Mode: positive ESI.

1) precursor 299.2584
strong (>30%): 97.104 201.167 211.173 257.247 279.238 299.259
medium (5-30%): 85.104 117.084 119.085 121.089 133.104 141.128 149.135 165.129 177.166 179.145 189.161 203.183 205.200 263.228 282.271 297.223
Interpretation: Fragment formulas: 257.247 C16H33O2+, 141.128 C9H17O+, 119.085 C9H11+. Ion formula probably C18H35O3+. Much of the strong signal is not assigned to this ion. Observed at 6.6 min.

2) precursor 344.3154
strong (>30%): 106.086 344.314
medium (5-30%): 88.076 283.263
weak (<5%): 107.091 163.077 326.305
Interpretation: Main product ions: 283.263 C18H35O2+, 106.086 C4H12NO2+, 88.076 C4H10NO+. [M+H]+ of C20H41NO3; probably N,N-bis(2-hydroxyethyl)hexadecanamide, CCCCCCCCCCCCCCCC(=O)N(CCO)CCO or a near isomer. (p = 0.78). Observed at 6.6 min.
Structure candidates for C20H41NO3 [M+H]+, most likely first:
- N,N-bis(2-hydroxyethyl)hexadecanamide, CCCCCCCCCCCCCCCC(=O)N(CCO)CCO, p=0.78
- not listed, p=0.22

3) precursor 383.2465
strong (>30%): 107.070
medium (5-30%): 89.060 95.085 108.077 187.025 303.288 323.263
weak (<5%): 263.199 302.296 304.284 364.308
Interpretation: Tentatively 2-(2-tetradecoxyethoxy)ethyl hydrogen sulfate, CCCCCCCCCCCCCCOCCOCCOS(=O)(=O)O or a related isomer (C18H38O6S, [M+H]+). Class: Organic sulfuric acids and derivatives. A better scan would help confirm this. (p = 0.60). Observed at 6.6 min.
Structure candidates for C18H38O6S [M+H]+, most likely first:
- 2-(2-tetradecoxyethoxy)ethyl hydrogen sulfate, CCCCCCCCCCCCCCOCCOCCOS(=O)(=O)O, p=0.60
- not listed, p=0.40

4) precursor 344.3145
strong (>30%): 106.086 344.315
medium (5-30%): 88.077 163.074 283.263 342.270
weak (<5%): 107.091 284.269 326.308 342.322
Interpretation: Main product ions: 283.263 C18H35O2+, 106.086 C4H12NO2+, 88.077 C4H10NO+. [M+H]+ of C20H41NO3; probably N,N-bis(2-hydroxyethyl)hexadecanamide, CCCCCCCCCCCCCCCC(=O)N(CCO)CCO or a near isomer. (p = 0.76). Observed at 6.7 min.
Structure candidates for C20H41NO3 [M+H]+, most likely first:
- N,N-bis(2-hydroxyethyl)hexadecanamide, CCCCCCCCCCCCCCCC(=O)N(CCO)CCO, p=0.76
- not listed, p=0.24

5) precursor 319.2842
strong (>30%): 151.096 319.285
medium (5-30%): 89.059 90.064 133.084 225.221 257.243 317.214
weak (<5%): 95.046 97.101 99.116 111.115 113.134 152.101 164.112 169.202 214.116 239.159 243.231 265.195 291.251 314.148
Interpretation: Ion C18H39O4+, likely [M+H]+ of C18H38O4; structure open. A better scan would help confirm this. (p = 0.92). Observed at 6.7 min.
Structure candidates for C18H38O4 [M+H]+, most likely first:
- Triethylene Glycol Monododecyl Ether, CCCCCCCCCCCCOCCOCCOCCO, p=0.30
- not listed, p=0.70

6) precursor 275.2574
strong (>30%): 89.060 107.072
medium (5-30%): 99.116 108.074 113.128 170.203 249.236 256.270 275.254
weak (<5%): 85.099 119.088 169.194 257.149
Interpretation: Ion formula C16H35O3+; adduct and structure open. A better scan would help confirm this. Much of the strong signal is not assigned to this ion. Observed at 6.7 min.

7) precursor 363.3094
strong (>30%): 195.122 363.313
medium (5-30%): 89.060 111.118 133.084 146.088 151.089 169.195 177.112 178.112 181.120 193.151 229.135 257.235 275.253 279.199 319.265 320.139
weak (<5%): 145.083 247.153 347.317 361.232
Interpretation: By mass alone: 169.195 C12H25+, 111.118 C8H15+, 89.060 C4H9O2+. Commonly read as 89.060 (polyethylene glycol unit), though other structures fit. Observed at 6.7 min.

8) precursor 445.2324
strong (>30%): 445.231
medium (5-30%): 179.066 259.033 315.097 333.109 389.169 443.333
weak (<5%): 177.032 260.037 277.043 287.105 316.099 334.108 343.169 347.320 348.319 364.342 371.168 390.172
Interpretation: Fragments: 389.169 C16H31NaO7P+, 333.109 C12H23NaO7P+, 315.097 C12H21NaO6P+, 259.033 C8H13NaO6P+. Ion formula probably C20H39NaO7P+. Observed at 6.8 min.

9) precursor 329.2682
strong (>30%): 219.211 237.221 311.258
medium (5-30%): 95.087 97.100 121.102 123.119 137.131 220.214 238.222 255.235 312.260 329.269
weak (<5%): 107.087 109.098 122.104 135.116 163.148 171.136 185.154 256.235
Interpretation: Likely the lipid MG 16:1 (C19H36O4, [M+H]+). (p = 0.77). Observed at 6.8 min.

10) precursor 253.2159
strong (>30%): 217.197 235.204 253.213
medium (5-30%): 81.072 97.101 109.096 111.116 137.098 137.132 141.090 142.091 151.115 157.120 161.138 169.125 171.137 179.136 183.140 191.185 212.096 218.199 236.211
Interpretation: Peaks explained: 235.204 C16H27O+, 171.137 C10H19O2+, 97.101 C7H13+. Ion C16H29O2+, likely [M+H]+ of C16H28O2; structure open. (p = 0.70). Observed at 6.8 min.
Structure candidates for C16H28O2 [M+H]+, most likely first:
- 5-[3-(2,4-diethylcyclopentyl)propyl]oxolan-2-one, CCC1CC(CC)C(CCCC2CCC(=O)O2)C1, p=0.14
- 3-cyclohexyl-4,4-dimethyl-6-propan-2-yloxan-2-one, CC(C)C1CC(C)(C)C(C2CCCCC2)C(=O)O1, p=0.04
- not listed, p=0.82

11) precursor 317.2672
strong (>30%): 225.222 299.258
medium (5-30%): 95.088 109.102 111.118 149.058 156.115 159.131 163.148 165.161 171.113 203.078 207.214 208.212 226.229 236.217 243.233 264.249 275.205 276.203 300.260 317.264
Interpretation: Tentatively the lipid MG 15:0 (C18H36O4, [M+H]+). A better scan would help confirm this. (p = 0.54). Observed at 6.8 min.

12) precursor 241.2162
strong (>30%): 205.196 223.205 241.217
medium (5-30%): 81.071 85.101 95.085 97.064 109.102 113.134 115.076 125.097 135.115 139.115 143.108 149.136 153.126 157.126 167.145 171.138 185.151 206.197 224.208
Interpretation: Peaks explained: 223.205 C15H27O+, 205.196 C15H25+, 171.138 C10H19O2+, 95.085 C7H11+. Ion C15H29O2+, likely [M+H]+ of C15H28O2; structure open. (p = 0.76). Observed at 6.8 min.

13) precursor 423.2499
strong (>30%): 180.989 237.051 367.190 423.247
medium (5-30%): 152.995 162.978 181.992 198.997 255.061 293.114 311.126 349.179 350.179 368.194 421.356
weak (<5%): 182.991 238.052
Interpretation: Peaks explained: 367.190 C16H32O7P+, 349.179 C16H30O6P+, 237.051 C8H14O6P+, 180.989 C4H6O6P+. Likely dibutyl 2-dibutoxyphosphorylbutanedioate, CCCCOC(=O)CC(C(=O)OCCCC)P(=O)(OCCCC)OCCCC (C20H39O7P, [M+H]+). (p = 0.75). Observed at 6.8 min.
Structure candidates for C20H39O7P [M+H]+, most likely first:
- dibutyl 2-dibutoxyphosphorylbutanedioate, CCCCOC(=O)CC(C(=O)OCCCC)P(=O)(OCCCC)OCCCC, p=0.75
- not listed, p=0.25

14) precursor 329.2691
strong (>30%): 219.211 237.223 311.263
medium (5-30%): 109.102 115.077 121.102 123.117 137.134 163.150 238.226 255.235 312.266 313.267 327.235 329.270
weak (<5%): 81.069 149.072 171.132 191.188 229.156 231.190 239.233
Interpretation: Ion formula C19H37O4+; adduct and structure open. A better scan would help confirm this. Observed at 6.8 min.

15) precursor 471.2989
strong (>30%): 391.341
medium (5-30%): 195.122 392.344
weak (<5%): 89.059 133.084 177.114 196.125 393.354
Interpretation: Peaks explained: 391.341 C22H47O5+, 195.122 C8H19O5+, 133.084 C6H13O3+. [M+H]+ of C22H46O8S; probably CCCCCCCCCCCCCCOCCOCCOCCOCCOS(=O)(=O)O or a near isomer. (p = 0.71). Observed at 6.8 min.
Structure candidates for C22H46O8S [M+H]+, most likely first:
- CCCCCCCCCCCCCCOCCOCCOCCOCCOS(=O)(=O)O, p=0.71
- not listed, p=0.29

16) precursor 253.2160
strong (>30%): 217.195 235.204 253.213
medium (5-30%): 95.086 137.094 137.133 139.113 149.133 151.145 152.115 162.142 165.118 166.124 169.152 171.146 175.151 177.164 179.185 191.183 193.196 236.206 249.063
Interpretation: Candidate ion formulas, none certain: C16H29O2+ (48% of fragment height). Top candidate: [M+H]+ of C16H28O2. Assuming C16H29O2+: peaks explained: 235.204 C16H27O+, 217.195 C16H25+, 149.133 C11H17+, 139.113 C9H15O+, 137.133 C10H17+, 95.086 C7H11+. Precursor loses 2 H2O to 217.195. Observed at 6.8 min.

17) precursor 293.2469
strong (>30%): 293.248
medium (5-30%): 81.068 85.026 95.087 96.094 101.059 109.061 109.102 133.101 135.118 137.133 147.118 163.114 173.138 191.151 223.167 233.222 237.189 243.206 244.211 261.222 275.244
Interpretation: Assigned ions: 261.222 C18H29O+, 109.102 C8H13+. Tentatively the lipid FA 18:3 methyl ester (C19H32O2, [M+H]+). Observed at 6.9 min.

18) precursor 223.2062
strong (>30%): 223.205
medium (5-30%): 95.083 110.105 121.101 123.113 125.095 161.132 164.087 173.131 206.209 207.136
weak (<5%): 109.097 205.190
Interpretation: Fragment formulas: 161.132 C12H17+, 121.101 C9H13+. Ion C15H27O+, likely [M+H]+ of C15H26O; structure open. Observed at 6.9 min.

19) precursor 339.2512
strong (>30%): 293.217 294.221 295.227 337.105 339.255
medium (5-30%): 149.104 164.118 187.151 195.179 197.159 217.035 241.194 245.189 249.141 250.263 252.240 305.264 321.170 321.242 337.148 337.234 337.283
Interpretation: Ion formula C20H35O4+; adduct and structure open. A better scan would help confirm this. Observed at 6.9 min.

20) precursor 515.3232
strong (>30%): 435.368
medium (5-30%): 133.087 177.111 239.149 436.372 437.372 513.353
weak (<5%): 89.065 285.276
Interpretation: Ion formula probably C24H51O9S+. A better scan would help confirm this. (p = 0.73). Observed at 6.9 min.
Structure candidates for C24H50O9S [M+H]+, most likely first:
- CCCCCCCCCCCCCCOCCOCCOCCOCCOCCOS(=O)(=O)O, p=0.24
- not listed, p=0.76

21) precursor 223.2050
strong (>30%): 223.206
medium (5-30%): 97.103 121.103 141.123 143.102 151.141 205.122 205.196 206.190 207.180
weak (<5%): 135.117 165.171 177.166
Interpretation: Assigned ions: 205.196 C15H25+, 135.117 C10H15+. Ion formula C15H27O+; adduct and structure open. Observed at 6.9 min.

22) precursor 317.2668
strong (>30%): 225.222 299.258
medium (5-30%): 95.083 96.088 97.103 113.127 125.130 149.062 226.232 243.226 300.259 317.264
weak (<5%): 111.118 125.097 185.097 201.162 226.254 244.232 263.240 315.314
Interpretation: Tentatively the lipid MG 15:0 (C18H36O4, [M+H]+). A better scan would help confirm this. (p = 0.69). Observed at 6.9 min.

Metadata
Sample origin: Homo sapiens
Acquired on: maXis
Preparation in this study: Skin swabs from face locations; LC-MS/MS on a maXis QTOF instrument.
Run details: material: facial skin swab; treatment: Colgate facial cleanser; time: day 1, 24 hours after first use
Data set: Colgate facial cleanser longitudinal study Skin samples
Keywords: Facial cleanser, skin, temporal
Accession: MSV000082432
